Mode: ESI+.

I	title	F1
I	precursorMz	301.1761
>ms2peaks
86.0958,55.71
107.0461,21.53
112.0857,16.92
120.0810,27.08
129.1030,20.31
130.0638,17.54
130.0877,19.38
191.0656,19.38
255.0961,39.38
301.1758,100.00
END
Best ion formula, uncertain: C14H25N2O5+. This scan alone may not settle the call. tR 141 s.

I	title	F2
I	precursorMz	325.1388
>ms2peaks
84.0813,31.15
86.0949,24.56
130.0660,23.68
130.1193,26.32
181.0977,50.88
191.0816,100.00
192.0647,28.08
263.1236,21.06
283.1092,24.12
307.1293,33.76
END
Low-mass fragments fit 84.0813 C5H10N+. Commonly read as 84.0813 (lysine or pipecolate immonium), though other structures fit. tR 143 s.

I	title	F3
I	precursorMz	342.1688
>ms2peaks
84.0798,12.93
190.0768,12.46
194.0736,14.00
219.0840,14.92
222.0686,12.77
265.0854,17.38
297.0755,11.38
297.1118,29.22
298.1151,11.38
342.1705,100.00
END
Ion formula C20H24NO4+; adduct and structure open. tR 145 s.

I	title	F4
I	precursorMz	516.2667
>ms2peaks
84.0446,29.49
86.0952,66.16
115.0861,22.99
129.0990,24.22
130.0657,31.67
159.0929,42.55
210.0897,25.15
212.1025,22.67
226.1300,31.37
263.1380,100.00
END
Low-mass fragments fit 115.0861 C5H11N2O+, 86.0952 C5H12N+, 84.0446 C4H6NO+. Commonly read as 86.0952 (leucine or isoleucine immonium), 84.0446 (glutamate or glutamine fragment), though other structures fit. tR 147 s.

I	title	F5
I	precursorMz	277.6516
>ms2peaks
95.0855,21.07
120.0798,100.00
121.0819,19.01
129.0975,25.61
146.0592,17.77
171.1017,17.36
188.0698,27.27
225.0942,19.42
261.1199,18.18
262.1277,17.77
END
No annotation. tR 148 s.

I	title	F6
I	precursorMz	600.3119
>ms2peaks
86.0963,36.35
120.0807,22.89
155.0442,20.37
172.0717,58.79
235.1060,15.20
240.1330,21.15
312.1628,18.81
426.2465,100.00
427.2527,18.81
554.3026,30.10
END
Candidate ion formulas, none certain: C28H46N3O11+ 0.45. Neutral losses: CH2O2 to 554.3026. Low-mass fragments fit 155.0442 C6H7N2O3+, 120.0807 C8H10N+, 86.0963 C5H12N+. Commonly read as 120.0807 (phenylalanine immonium), 86.0963 (leucine or isoleucine immonium), though other structures fit. tR 151 s.

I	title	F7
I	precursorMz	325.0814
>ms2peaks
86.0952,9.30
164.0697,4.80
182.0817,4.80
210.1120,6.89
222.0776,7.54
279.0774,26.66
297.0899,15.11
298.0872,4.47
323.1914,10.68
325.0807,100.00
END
Ion formula C17H13N2O5+; adduct and structure open. This scan alone may not settle the call. tR 156 s.

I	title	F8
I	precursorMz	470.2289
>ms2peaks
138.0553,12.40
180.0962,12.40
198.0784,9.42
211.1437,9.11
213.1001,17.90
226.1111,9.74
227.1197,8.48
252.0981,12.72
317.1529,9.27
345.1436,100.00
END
Low-mass fragments fit 138.0553 C7H8NO2+. tR 176 s.

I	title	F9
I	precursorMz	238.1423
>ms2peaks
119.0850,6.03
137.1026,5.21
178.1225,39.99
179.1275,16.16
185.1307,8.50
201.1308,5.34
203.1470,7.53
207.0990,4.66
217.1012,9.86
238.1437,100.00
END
Ion formula C13H20NO3+; adduct and structure open. This scan alone may not settle the call. tR 207 s.

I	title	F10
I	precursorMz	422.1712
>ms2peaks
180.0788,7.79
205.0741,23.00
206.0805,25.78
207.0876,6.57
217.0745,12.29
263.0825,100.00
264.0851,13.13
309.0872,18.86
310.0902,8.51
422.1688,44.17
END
Ion formula C23H24N3O5+; adduct and structure open. This scan alone may not settle the call. tR 219 s.

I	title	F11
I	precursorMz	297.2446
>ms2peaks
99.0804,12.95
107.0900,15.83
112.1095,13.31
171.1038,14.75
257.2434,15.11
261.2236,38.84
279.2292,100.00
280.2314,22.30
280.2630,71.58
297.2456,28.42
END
Neutral losses: 2 H2O to 261.2236. tR 247 s.

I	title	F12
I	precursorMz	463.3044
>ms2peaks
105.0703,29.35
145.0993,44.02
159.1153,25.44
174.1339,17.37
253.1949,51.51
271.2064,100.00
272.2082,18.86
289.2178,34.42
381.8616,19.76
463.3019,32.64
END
Best ion formula, uncertain: C27H43O6+. tR 251 s.

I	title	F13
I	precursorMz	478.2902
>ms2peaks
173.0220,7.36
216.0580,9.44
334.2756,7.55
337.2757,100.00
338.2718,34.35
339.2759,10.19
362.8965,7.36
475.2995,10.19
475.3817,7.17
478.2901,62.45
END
Best ion formula, uncertain: C23H45NO7P+. tR 271 s.

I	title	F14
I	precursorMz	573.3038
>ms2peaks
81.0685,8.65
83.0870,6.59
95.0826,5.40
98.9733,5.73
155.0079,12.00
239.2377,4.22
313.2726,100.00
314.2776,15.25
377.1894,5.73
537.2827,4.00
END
Tentatively the lipid LPI 16:0 (C25H49O12P, [M+H]+). tR 271 s.
Peak assignments: 313.2726: C19H37O3+; 537.2827: C25H46O10P+

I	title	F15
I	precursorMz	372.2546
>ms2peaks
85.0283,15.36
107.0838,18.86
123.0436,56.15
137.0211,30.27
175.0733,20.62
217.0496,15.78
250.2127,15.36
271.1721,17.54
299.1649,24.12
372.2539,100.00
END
Best ion formula, uncertain: C23H34NO3+. This scan alone may not settle the call. tR 273 s.

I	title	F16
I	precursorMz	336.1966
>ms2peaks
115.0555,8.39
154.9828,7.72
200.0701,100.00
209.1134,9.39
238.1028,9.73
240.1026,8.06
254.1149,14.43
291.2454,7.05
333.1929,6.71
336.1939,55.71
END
C22H26NO2+; most likely C22H25NO2 as [M+H]+. No structure assigned. This scan alone may not settle the call. tR 276 s.
Peak assignments: 200.0701: C12H10NO2+; 336.1939: C22H26NO2+ precursor
Structure candidates for C22H25NO2 [M+H]+, most likely first: CC=CC1Oc2c(-c3ccccc3)c[nH]c(=O)c2C2C(C)CCCC12, p=47%; other, p=53%

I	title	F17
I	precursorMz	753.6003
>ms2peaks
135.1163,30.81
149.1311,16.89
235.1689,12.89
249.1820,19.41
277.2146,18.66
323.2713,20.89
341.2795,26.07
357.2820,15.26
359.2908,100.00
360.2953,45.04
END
Ion formula C48H81O6+; adduct and structure open. This scan alone may not settle the call. tR 315 s.
Peak assignments: 135.1163: C10H15+; 149.1311: C11H17+; 235.1689: C15H23O2+; 277.2146: C18H29O2+; 323.2713: C24H35+; 359.2908: C24H39O2+

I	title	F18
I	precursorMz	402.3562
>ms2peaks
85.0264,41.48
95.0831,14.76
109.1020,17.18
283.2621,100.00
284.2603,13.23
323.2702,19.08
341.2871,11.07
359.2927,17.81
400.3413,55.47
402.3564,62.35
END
Best ion formula, uncertain: C23H48NO4+. tR 315 s.

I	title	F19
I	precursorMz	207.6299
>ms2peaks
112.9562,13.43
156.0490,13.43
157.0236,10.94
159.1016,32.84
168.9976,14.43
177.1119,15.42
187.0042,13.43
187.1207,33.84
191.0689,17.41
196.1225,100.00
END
Not annotated. tR 343 s.

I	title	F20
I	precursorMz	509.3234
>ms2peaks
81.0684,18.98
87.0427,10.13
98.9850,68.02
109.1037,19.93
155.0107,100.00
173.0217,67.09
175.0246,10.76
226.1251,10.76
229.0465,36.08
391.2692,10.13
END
Best ion formula, uncertain: C30H46NaO5+. tR 344 s.

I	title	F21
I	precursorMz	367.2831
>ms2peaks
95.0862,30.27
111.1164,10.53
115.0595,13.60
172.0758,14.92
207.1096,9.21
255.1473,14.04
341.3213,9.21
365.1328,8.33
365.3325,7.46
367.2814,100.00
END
Best ion formula, uncertain: C20H40NaO4+. This ion alone may not settle the call. tR 348 s.

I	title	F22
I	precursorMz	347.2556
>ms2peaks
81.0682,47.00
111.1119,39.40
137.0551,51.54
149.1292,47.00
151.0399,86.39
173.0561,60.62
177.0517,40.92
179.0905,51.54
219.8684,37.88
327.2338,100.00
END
No annotation. tR 409 s.

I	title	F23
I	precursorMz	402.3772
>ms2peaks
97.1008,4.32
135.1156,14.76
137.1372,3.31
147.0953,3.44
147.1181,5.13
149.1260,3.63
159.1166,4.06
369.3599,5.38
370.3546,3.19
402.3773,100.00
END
Low-mass fragments fit 159.1166 C12H15+, 135.1156 C10H15+, 97.1008 C7H13+. tR 540 s.

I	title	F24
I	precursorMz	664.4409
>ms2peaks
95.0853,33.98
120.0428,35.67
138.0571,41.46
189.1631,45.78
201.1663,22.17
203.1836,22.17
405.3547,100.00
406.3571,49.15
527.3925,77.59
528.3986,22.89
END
Best ion formula, uncertain: C37H62NO9+. tR 560 s.
Peak assignments: 95.0853: C7H11+; 189.1631: C14H21+; 405.3547: C23H49O5+; 527.3925: C30H55O7+

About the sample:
Organism or sample type: Homo sapiens
MS platform: maXis
Extract: methanol-water (1:1)
Clinical group: healthy
Method: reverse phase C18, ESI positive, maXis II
Material: feces
Dataset: twin study
Tags: fecal, NAFLD, twins
